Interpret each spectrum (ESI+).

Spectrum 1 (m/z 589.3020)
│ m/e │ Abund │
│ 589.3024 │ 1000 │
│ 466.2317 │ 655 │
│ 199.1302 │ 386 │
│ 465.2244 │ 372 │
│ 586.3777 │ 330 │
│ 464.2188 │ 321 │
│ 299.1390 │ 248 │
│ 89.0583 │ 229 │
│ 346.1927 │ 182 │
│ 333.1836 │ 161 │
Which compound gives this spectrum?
Tentative composition C33H41N4O6+. Confidence 0.55. RT = 4.1 min.
Ranked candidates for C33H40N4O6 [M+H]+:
CCC1=C(C)C(C=c2[nH]c(=Cc3[nH]c(CC4NC(=O)C(C)=C4CC)c(C)c3CCC(=O)O)c(CCC(=O)O)c2C)=NC1=O (0.30)
other (0.70)

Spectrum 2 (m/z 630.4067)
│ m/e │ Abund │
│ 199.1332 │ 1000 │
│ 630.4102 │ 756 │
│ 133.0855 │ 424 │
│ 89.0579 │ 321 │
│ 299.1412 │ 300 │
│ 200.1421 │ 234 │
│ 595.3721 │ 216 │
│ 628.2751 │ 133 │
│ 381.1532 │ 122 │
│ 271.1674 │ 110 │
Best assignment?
Low-mass fragments fit 133.0855 C6H13O3+. No confident formula. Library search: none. RT = 4.2 min

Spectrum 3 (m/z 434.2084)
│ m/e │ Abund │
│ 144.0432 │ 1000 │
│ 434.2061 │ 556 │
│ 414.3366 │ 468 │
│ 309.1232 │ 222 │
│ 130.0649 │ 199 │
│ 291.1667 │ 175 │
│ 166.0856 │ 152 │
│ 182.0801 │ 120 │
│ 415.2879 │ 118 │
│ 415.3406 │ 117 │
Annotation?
Tentative composition C25H28N3O4+. This scan alone may not settle the call. Confidence 0.77. RT = 4.1 min

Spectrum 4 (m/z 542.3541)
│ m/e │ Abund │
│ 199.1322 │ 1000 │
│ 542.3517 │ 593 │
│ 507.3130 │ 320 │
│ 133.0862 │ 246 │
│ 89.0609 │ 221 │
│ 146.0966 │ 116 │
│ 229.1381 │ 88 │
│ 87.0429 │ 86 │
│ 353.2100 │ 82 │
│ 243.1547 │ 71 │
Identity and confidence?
Tentative composition C25H52NO11+. This scan alone may not settle the call. Confidence 0.79. RT = 4.1 min

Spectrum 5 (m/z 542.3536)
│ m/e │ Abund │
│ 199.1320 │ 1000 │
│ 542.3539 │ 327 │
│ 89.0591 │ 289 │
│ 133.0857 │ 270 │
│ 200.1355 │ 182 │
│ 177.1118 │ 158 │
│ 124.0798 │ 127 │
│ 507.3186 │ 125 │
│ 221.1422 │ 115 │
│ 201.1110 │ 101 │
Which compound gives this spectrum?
Tentative composition C25H52NO11+. This scan alone may not settle the call. Confidence 0.81. RT = 4.1 min

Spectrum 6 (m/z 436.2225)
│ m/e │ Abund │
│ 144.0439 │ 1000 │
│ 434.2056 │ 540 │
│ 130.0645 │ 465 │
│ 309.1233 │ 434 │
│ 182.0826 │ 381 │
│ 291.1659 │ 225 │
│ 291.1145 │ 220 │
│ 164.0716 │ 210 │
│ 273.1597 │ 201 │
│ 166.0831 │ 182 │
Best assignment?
Tentative composition C25H30N3O4+. Confidence 0.87. RT = 4.0 min

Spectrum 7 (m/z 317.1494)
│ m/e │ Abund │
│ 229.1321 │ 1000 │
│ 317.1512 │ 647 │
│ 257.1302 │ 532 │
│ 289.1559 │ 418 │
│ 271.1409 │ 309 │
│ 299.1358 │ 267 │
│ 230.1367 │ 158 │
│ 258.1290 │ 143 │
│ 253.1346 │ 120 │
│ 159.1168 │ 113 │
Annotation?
Low-mass fragments fit 159.1168 C12H15+. No confident formula. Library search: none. RT = 4.0 min

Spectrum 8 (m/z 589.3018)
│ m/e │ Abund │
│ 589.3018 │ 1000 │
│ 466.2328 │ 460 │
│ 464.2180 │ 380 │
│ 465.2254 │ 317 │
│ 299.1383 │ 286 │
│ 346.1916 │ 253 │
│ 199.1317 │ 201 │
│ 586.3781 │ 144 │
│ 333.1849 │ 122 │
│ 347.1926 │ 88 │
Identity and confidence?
Likely formula C33H40N4O6 ([M+H]+, ion C33H41N4O6+). Likely class: Tetrapyrroles and derivatives. Confidence 0.82. RT = 4.1 min.
Ranked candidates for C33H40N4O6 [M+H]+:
CC=C1C(=CC2=NC(=Cc3[nH]c(CC4NC(=O)C(CC)=C4C)c(C)c3CCC(=O)O)C(CCC(=O)O)=C2C)NC(=O)C1C (in silico) (0.13)
other (0.87)

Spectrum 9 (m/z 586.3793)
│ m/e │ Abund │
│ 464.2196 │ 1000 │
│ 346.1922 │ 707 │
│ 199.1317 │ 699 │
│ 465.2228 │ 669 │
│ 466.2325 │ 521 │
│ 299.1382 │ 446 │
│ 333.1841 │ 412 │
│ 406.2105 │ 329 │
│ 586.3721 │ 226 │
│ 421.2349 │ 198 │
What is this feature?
Tentative composition C27H56NO12+. This scan alone may not settle the call. Much of the strong signal is not assigned to this ion. RT = 4.1 min

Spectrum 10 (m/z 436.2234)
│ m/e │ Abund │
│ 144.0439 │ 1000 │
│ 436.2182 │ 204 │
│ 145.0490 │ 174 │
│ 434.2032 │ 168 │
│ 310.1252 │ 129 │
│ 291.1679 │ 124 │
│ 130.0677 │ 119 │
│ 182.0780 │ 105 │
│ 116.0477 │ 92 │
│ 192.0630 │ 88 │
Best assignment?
Tentative composition C25H30N3O4+. Confidence 0.83. RT = 4.1 min

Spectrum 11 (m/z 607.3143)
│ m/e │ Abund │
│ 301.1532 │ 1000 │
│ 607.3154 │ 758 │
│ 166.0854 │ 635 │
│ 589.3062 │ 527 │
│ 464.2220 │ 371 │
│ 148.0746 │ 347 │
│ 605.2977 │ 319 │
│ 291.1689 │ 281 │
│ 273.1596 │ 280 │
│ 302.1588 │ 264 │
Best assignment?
Ranked ion formulas (unconfirmed): C38H43N2O5+ 0.51. Top candidate: [M+H]+ of C38H42N2O5. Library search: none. RT = 4.1 min

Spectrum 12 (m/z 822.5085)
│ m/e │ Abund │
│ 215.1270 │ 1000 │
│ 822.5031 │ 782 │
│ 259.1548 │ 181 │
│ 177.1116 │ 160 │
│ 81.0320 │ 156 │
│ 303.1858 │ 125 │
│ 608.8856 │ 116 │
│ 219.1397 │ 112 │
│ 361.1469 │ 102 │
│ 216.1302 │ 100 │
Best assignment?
Likely formula C37H72O18 ([M+NH4]+, ion C37H76NO18+). This scan alone may not settle the call. Confidence 0.84. RT = 4.0 min.
Ranked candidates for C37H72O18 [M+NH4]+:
O=C(O)CCCCCCCC(=O)OCCOCCOCCOCCOCCOCCOCCOCCOCCOCCOCCOCCOCCOCCO (in silico) (0.14)
other (0.86)

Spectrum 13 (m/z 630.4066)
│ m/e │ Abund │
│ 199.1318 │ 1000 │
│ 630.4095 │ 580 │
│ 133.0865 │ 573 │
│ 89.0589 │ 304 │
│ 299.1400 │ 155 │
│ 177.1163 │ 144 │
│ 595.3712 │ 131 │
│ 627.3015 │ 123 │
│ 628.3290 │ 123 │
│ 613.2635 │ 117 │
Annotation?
Low-mass fragments fit 89.0589 C4H9O2+. No confident formula. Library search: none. RT = 4.1 min

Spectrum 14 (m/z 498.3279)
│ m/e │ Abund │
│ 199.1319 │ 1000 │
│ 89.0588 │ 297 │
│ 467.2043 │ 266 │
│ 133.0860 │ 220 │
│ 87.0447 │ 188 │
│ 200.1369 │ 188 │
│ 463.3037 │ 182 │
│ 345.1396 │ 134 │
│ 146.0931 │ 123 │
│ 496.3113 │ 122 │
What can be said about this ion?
Tentative composition C23H48NO10+. This scan alone may not settle the call. Confidence 0.75. RT = 4.0 min

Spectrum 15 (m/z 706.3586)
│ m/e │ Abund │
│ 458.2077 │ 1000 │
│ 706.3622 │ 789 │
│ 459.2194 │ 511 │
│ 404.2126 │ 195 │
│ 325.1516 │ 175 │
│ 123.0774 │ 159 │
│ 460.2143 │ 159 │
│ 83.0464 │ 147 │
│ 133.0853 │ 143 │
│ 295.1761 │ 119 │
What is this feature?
No confident formula. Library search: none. RT = 4.1 min

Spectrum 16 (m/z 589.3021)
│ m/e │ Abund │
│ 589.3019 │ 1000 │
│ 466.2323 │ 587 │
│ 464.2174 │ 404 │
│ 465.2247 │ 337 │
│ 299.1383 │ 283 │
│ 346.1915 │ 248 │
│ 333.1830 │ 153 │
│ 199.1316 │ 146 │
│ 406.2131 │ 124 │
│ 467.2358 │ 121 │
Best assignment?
Likely formula C33H40N4O6 ([M+H]+, ion C33H41N4O6+). Likely class: Tetrapyrroles and derivatives. Confidence 0.84. RT = 4.1 min.
Ranked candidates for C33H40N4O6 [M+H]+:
CC=C1C(=CC2=NC(=Cc3[nH]c(CC4NC(=O)C(CC)=C4C)c(C)c3CCC(=O)O)C(CCC(=O)O)=C2C)NC(=O)C1C (in silico) (0.13)
other (0.87)

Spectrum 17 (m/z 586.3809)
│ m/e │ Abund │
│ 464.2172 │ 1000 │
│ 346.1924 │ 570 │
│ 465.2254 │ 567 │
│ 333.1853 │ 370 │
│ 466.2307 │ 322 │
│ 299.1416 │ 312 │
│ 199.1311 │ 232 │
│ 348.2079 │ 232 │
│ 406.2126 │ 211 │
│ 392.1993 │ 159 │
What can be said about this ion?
Tentative composition C27H56NO12+. This scan alone may not settle the call. Much of the strong signal is not assigned to this ion. RT = 4.1 min

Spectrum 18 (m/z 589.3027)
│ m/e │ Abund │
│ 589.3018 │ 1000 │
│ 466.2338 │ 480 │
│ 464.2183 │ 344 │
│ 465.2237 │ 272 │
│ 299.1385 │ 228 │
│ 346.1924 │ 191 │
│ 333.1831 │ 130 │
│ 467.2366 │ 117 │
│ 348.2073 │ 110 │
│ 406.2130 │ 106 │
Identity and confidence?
Likely formula C33H40N4O6 ([M+H]+, ion C33H41N4O6+). Confidence 0.85. RT = 4.1 min.
Ranked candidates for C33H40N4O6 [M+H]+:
CC=C1C(=CC2=NC(=Cc3[nH]c(CC4NC(=O)C(CC)=C4C)c(C)c3CCC(=O)O)C(CCC(=O)O)=C2C)NC(=O)C1C (in silico) (0.13)
other (0.87)

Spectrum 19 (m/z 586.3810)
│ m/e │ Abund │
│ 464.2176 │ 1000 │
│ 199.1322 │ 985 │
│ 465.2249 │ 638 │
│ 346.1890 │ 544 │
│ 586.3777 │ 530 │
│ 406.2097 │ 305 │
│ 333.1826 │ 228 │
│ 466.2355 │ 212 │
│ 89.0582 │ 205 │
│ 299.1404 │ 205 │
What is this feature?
Tentative composition C27H56NO12+. RT = 4.1 min

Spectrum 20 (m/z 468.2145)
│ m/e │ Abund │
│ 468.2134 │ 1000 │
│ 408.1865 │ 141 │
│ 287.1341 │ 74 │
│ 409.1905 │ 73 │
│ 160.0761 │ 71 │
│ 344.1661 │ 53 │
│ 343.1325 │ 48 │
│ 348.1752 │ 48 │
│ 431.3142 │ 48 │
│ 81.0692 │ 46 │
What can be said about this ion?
Tentative composition C25H30N3O6+. This scan alone may not settle the call. RT = 4.1 min

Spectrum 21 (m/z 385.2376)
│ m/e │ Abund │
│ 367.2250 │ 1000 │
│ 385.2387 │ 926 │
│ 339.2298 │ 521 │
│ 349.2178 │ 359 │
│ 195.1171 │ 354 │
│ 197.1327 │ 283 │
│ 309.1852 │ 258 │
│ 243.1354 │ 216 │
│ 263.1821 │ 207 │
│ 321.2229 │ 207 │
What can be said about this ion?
Mass differences fit H2O to 367.2250, CH2O2 to 339.2298. No confident formula. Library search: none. RT = 4.2 min

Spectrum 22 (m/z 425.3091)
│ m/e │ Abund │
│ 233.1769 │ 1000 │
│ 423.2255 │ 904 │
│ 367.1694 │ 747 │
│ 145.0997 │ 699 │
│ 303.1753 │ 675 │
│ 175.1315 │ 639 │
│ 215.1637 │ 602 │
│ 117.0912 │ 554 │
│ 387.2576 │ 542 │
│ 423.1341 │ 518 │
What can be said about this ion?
Tentative composition C21H45O8+. This scan alone may not settle the call. Much of the strong signal is not assigned to this ion. RT = 4.1 min

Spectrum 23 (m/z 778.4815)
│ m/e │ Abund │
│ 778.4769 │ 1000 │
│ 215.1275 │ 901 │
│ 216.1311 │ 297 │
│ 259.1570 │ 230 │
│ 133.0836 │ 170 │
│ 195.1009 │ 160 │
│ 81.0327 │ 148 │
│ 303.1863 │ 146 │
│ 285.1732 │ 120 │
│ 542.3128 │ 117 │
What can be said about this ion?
Tentative composition C35H72NO17+. This scan alone may not settle the call. Confidence 0.87. RT = 4.0 min

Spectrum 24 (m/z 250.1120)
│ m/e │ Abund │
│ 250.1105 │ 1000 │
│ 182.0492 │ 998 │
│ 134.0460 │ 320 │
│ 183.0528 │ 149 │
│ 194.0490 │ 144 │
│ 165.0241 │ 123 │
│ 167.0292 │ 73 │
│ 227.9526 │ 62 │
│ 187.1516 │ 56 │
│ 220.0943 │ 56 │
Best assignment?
Mass differences fit C4H8 to 194.0490, C5H8 to 182.0492. Likely formula C11H15N5S ([M+H]+, ion C11H16N5S+). This scan alone may not settle the call. Confidence 0.71. RT = 4.0 min.
Ranked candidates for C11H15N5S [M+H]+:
N-(3-methylbut-2-enyl)-2-methylsulfanyl-7H-purin-6-amine, CSc1nc(NCC=C(C)C)c2[nH]cnc2n1 (0.17)
other (0.83)

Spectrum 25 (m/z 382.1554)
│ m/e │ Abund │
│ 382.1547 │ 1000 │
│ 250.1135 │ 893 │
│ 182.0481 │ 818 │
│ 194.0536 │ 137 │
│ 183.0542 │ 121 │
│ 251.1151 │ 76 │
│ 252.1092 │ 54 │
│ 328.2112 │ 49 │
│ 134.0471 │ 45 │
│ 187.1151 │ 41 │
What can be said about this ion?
Mass differences fit C5H8O4 to 250.1135. Likely CSc1nc(NCC=C(C)C)c2ncn(C3OC(CO)C(O)C3O)c2n1 (C16H23N5O4S, [M+H]+). Likely class: Purine nucleosides. Confidence 0.71. RT = 4.0 min.
Ranked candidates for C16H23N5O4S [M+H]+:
CSc1nc(NCC=C(C)C)c2ncn(C3OC(CO)C(O)C3O)c2n1 (0.71)
other (0.29)

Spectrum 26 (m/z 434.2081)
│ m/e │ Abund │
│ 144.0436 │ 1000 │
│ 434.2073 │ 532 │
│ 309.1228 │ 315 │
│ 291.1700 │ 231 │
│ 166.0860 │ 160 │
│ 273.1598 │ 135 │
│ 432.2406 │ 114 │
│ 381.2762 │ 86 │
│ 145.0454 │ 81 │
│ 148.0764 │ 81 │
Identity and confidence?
Likely formula C25H27N3O4 ([M+H]+, ion C25H28N3O4+). Confidence 0.76. RT = 4.0 min

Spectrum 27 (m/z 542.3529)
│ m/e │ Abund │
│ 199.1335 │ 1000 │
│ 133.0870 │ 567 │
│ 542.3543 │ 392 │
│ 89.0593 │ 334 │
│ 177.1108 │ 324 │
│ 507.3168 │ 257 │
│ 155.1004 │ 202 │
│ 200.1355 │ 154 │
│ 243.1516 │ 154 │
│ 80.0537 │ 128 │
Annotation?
Tentative composition C25H52NO11+. This scan alone may not settle the call. Confidence 0.81. RT = 4.0 min

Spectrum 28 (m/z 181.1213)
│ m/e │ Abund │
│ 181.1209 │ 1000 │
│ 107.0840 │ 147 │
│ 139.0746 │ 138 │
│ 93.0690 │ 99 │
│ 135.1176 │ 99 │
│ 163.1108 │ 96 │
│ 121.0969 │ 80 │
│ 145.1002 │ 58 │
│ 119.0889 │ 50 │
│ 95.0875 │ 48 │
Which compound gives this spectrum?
Mass differences fit H2O to 163.1108, 2 H2O to 145.1002, C3H6 to 139.0746. Likely formula C11H16O2 ([M+H]+, ion C11H17O2+). This scan alone may not settle the call. Confidence 0.88. RT = 4.2 min.
Ranked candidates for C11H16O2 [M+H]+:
Dihydroactinidiolide, CC1(C)CCCC2(C)OC(=O)C=C12 (0.32)
3,4-dimethyl-1-oxaspiro[4.5]dec-3-en-2-one, CC1=C(C)C2(CCCCC2)OC1=O (0.05)
CC1=C(C)C2(C)CC(=O)OC2(C)C1 (0.03)
5,6,7a-trimethyl-3,3a,4,7-tetrahydro-1-benzofuran-2-one, CC1=C(C)CC2(C)OC(=O)CC2C1 (0.03)
other (0.57)

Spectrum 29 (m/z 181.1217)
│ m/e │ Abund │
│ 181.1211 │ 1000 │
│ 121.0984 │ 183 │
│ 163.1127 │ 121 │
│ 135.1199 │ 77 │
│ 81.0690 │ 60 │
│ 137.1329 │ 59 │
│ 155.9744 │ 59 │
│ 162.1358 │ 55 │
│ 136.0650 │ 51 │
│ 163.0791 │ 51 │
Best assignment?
Likely formula C11H16O2 ([M+H]+, ion C11H17O2+). RT = 4.1 min

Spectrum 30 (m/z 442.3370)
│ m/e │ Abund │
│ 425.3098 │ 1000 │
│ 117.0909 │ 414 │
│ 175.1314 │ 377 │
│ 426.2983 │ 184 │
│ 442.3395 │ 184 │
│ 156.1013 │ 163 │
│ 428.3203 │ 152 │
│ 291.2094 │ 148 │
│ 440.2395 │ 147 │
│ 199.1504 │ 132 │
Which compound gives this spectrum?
Mass differences fit NH3 to 425.3098. Tentative composition C21H48NO8+. Confidence 0.57. RT = 4.1 min.
Ranked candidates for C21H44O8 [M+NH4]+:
PPG (7), CC(O)COC(C)COC(C)COC(C)COC(C)COC(C)COC(C)CO (0.19)
CC(O)COCC(C)OCC(C)OCC(C)OCC(C)OCC(C)OCC(C)O (0.04)
other (0.77)

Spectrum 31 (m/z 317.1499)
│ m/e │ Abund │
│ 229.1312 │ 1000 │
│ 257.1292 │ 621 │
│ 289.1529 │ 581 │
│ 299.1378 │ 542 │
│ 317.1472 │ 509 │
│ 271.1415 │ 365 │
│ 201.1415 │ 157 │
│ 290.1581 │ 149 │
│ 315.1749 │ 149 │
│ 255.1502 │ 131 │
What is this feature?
Mass differences fit H2O to 299.1378, CO to 289.1529, C2H4O2 to 257.1292. Likely formula C17H20N2O4 ([M+H]+, ion C17H21N2O4+). This scan alone may not settle the call. Confidence 0.87. RT = 4.0 min

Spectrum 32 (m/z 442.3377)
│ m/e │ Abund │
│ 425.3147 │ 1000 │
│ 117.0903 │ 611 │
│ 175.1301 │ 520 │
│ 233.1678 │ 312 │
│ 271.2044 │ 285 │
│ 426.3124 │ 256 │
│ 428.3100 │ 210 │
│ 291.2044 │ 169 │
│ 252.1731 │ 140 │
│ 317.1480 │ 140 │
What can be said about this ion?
Tentative composition C21H48NO8+. Much of the strong signal is not assigned to this ion. RT = 4.0 min

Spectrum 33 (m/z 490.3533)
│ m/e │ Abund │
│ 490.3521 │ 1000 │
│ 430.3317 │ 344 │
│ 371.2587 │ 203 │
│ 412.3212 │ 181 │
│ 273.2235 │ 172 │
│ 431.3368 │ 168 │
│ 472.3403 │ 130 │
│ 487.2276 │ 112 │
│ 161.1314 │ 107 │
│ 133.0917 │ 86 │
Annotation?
Mass differences fit H2O to 472.3403, C2H4O2 to 430.3317. Tentative composition C29H48NO5+. RT = 4.2 min

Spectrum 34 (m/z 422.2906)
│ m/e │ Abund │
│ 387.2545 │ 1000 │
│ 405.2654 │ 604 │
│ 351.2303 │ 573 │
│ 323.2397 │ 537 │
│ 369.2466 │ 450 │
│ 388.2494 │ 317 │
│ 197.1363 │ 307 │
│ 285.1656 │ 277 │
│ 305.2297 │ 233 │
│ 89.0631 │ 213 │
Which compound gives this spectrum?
Likely formula C24H36O5 ([M+NH4]+, ion C24H40NO5+). RT = 4.1 min

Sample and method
Sample origin: Homo sapiens
Mass spectrometer: maXis
Study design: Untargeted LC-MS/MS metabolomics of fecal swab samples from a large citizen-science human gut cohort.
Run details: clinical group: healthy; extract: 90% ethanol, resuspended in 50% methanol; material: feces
Title: AmericanGut3K dataset
Tags: Fecal
